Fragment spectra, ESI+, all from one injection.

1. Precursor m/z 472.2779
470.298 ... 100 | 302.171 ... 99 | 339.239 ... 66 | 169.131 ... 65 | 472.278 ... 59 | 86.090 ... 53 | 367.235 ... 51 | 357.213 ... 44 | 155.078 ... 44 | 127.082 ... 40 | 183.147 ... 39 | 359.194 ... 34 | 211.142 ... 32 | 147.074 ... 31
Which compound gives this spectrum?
Ion C21H38N5O7+, likely [M+H]+ of C21H37N5O7; structure open. (p = 0.95). Retention time: 2.3 min.
Assigned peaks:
- 302.171 C13H24N3O5+ loss of C8H14N2O2
- 357.213 C16H29N4O5+ loss of C5H9NO2
- 367.235 C18H31N4O4+ loss of C3H7NO3
- 472.278 C21H38N5O7+ (precursor)

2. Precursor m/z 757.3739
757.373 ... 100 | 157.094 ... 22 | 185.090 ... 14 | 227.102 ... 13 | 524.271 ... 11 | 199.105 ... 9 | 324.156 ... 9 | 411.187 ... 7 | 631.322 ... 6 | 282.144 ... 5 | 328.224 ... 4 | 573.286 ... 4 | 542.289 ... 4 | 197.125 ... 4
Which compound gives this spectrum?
Ion C32H53N8O13+, likely [M+H]+ of C32H52N8O13; structure open. (p = 0.77). Retention time: 2.3 min.

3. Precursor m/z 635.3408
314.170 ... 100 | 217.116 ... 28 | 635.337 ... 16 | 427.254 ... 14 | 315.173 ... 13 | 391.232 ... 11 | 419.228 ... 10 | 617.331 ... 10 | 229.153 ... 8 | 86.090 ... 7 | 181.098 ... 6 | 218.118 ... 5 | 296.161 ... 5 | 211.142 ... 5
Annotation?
Ion C30H47N6O9+, likely [M+H]+ of C30H46N6O9; structure open. (p = 0.72). Retention time: 2.6 min.
Assigned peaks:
- 181.098 C9H13N2O2+
- 229.153 C11H21N2O3+
- 314.170 C14H24N3O5+
- 427.254 C20H35N4O6+
- 617.331 C30H45N6O8+ loss of H2O
- 635.337 C30H47N6O9+ (precursor)

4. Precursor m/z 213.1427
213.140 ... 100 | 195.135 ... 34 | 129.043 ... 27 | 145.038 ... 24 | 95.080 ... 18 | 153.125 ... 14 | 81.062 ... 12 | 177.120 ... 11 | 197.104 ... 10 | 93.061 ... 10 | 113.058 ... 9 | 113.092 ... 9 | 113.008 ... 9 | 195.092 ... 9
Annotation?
Neutral losses: 2 H2O to 177.120. Retention time: 2.8 min.

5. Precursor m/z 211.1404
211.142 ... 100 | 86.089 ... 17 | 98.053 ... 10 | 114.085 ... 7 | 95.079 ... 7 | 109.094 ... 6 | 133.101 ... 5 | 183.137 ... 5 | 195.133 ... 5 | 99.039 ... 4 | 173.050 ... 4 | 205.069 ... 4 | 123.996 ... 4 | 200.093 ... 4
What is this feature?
Unknown. Retention time: 2.8 min.

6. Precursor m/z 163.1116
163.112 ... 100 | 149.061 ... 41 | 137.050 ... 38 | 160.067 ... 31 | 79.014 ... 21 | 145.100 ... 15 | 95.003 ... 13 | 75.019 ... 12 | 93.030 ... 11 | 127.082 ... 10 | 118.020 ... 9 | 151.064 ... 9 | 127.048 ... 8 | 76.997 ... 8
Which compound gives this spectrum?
Ion formula probably C11H15O+. Some main peaks are unassigned, so the spectrum may be mixed. Retention time: 2.9 min.

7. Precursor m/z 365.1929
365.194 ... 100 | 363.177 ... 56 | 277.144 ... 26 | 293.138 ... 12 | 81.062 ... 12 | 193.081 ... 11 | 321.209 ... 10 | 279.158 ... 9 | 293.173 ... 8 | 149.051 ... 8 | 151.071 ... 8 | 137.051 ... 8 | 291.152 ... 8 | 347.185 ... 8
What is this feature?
Ion formula probably C18H30NaO6+. Retention time: 2.9 min.

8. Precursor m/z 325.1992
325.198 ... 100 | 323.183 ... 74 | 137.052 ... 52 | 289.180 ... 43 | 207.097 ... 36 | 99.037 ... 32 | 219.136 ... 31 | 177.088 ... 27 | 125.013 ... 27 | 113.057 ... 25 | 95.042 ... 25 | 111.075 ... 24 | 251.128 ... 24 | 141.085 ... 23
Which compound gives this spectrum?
Ion formula probably C18H29O5+. This scan alone may not settle the call. Some main peaks are unassigned, so the spectrum may be mixed. Retention time: 2.9 min.

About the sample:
Study organism: Homo sapiens
MS platform: maXis
This injection: method: C18 reverse phase, positive ESI, maXis Impact HD; medium: tryptic soy broth; material: culture supernatant; setting: aerobic; extract: SPE, 100% methanol elution
Dataset: HMP cultures full set
Keywords: bacteria, cultures, gut
